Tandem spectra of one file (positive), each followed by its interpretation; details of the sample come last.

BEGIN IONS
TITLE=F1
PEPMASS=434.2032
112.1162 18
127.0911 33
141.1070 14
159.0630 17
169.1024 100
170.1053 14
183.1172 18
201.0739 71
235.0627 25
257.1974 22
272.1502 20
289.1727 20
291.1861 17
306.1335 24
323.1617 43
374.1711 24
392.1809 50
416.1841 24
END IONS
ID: Mass differences fit C6H10O5 to 272.1502. Small ions: 169.1024 C13H13+. tR 56 s.

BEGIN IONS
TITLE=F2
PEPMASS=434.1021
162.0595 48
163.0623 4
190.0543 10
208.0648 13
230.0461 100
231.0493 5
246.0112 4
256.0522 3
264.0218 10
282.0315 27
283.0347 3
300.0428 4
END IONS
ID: Candidate ion formulas, none certain: C19H20N3O7S+ 0.13. tR 171 s.

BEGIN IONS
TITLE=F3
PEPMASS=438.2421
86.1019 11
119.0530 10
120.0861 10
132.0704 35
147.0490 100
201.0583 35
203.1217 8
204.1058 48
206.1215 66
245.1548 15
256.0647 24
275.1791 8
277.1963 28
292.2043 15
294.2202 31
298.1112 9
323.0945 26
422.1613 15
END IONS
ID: Best ion formula, uncertain: C25H32N3O4+. A better scan would help confirm this. Some main peaks are unassigned, so the spectrum may be mixed. tR 216 s.

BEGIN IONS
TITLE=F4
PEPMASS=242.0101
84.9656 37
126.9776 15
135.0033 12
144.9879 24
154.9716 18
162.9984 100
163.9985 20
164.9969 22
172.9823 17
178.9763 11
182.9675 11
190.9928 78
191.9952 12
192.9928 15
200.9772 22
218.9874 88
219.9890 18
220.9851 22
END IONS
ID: Reads as inorganic or metal-containing ion. Estimated probability 0.80. tR 19 s.

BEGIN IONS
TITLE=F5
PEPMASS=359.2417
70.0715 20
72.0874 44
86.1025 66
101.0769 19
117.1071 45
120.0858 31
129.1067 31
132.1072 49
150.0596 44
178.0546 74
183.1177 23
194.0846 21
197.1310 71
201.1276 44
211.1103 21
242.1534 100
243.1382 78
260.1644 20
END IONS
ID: No annotation. tR 188 s.

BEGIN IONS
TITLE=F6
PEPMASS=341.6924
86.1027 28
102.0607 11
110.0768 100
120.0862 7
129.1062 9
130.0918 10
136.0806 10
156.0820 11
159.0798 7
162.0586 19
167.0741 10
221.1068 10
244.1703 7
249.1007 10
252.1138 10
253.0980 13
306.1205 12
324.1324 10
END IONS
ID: Unassigned. tR 178 s.

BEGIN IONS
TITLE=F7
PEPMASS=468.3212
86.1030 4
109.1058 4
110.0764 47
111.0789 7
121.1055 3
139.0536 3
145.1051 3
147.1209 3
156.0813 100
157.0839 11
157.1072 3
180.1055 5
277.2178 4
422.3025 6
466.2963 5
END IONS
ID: [M+H]+ of C28H41N3O3; a weak lead is CCC=CCC=CCC=CCC=CCC=CCCCCCC(=O)NC(Cc1ncc[nH]1)C(=O)O or something close to it. A better scan would help confirm this. Estimated probability 0.67. tR 259 s.
Ranked candidates for C28H41N3O3 [M+H]+: CCC=CCC=CCC=CCC=CCC=CCCCCCC(=O)NC(Cc1ncc[nH]1)C(=O)O, p=0.21; other, p=0.79

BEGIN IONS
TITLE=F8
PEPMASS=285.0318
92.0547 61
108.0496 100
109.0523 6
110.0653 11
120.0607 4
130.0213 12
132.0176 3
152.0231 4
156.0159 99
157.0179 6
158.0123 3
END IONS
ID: Candidate ion formulas, none certain: C7H14N2O6PS+ 0.13. tR 211 s.

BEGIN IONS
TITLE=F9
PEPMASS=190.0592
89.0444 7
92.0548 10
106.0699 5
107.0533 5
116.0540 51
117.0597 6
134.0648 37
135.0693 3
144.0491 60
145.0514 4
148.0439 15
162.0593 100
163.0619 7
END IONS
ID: Likely aluminium adduct ion: AlC10H11O2+. Estimated probability 0.58. tR 168 s.

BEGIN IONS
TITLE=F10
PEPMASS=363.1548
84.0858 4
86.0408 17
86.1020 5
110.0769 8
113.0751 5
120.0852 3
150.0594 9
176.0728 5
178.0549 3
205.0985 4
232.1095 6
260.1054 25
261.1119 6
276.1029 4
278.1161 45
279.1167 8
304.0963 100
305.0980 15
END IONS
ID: Best ion formula, uncertain: C16H24N2NaO6+. This ion alone may not settle the call. Estimated probability 0.54. tR 148 s.

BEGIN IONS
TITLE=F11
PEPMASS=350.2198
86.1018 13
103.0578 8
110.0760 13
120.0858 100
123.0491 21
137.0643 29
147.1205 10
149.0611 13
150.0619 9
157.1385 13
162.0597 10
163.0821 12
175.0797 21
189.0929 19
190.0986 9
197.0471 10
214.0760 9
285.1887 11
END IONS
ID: Best ion formula, uncertain: C20H32NO2S+. A better scan would help confirm this. Estimated probability 0.58. tR 224 s.

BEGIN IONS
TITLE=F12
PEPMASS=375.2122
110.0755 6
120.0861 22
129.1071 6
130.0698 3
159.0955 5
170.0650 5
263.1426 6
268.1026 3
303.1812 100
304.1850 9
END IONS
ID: Candidate ion formulas, none certain: C21H31N2O2S+ 0.10. tR 237 s.

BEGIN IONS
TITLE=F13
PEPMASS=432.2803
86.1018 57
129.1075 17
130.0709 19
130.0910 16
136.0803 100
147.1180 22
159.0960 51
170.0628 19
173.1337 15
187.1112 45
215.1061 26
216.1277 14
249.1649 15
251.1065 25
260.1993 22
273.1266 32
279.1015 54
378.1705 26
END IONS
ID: Small ions: 173.1337 C13H17+, 147.1180 C11H15+. tR 227 s.

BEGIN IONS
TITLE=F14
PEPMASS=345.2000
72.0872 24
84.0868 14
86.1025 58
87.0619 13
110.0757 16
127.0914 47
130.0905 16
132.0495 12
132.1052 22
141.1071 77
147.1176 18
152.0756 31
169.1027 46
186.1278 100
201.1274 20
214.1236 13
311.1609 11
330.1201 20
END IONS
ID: Small ions: 169.1027 C13H13+. tR 180 s.

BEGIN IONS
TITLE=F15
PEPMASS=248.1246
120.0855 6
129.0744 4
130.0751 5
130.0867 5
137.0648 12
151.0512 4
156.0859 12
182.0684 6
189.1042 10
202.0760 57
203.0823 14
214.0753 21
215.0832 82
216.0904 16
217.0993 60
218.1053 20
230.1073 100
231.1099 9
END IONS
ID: Reads as metal adduct ion. Estimated probability 0.51. tR 160 s.

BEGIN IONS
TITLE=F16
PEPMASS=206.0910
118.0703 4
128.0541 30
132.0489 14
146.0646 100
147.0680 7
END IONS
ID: Candidate ion formulas, none certain: C8H11F3N3+ 1.00. Top candidate: [M+H]+ of C8H10F3N3. tR 230 s.

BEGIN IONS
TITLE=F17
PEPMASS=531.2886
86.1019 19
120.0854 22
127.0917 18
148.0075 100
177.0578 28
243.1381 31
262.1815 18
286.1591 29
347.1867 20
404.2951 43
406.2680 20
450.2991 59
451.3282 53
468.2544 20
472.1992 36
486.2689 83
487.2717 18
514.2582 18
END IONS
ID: Candidate ion formulas, none certain: C24H43N4O7S+ 0.08. Mass differences fit CH3NO to 486.2689. tR 265 s.

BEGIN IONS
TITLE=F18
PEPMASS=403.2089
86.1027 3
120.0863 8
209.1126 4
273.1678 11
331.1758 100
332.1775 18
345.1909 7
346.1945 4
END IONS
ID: Best ion formula, uncertain: C21H32NaO6+. This ion alone may not settle the call. tR 260 s.

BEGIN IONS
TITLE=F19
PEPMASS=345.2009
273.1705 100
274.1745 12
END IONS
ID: Candidate ion formulas, none certain: C20H29N2OS+ 0.22. tR 246 s.

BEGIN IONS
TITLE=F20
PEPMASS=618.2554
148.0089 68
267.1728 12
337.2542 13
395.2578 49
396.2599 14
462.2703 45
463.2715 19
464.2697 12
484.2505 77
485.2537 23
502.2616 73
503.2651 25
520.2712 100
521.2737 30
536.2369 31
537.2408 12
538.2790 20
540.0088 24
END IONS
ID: Best ion formula, uncertain: C26H46NNaO10PS+. tR 255 s.

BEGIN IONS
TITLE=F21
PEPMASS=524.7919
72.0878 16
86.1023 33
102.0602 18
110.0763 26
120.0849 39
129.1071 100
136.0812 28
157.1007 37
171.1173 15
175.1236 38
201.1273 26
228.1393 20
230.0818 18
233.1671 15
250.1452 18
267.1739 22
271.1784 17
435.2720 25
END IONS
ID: No annotation. tR 215 s.

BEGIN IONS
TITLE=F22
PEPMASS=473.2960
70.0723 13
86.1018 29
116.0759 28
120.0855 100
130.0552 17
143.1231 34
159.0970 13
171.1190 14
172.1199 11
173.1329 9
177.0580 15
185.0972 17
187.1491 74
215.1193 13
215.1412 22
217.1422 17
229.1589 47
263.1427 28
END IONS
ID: Best ion formula, uncertain: C22H41N4O7+. A better scan would help confirm this. tR 229 s.

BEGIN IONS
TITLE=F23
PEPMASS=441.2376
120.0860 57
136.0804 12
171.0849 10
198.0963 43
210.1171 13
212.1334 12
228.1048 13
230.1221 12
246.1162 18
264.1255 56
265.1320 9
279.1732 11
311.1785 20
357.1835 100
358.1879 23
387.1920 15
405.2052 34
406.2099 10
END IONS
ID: Best ion formula, uncertain: C25H33N2O5+. This ion alone may not settle the call. Estimated probability 0.50. tR 192 s.

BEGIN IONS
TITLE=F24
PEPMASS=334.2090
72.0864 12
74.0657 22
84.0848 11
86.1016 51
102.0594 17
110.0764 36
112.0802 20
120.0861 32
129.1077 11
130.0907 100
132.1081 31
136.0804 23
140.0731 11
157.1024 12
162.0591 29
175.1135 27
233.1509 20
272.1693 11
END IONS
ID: No confident match or formula. tR 160 s.

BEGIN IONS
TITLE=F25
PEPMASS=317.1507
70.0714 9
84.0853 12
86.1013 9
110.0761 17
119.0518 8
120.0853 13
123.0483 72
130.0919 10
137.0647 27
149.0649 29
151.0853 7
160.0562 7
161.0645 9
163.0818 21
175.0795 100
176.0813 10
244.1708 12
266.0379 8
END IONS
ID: Best ion formula, uncertain: C15H22N2NaO4+. This ion alone may not settle the call. Some main peaks are unassigned, so the spectrum may be mixed. tR 193 s.

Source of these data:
Organism: Mus musculus
Acquired on: impact
Infection phase: post
Extract: 50% methanol
Treatment: uninfected control
Latitude and longitude as deposited: 32.84 N, 117.26 W
Method: LC-MS C18 positive ESI, maXis Impact
Time: day 49 post-infection
Material: feces
Health: healthy
Tags: Chagas, fecal, Trypanosoma cruzi
Accession: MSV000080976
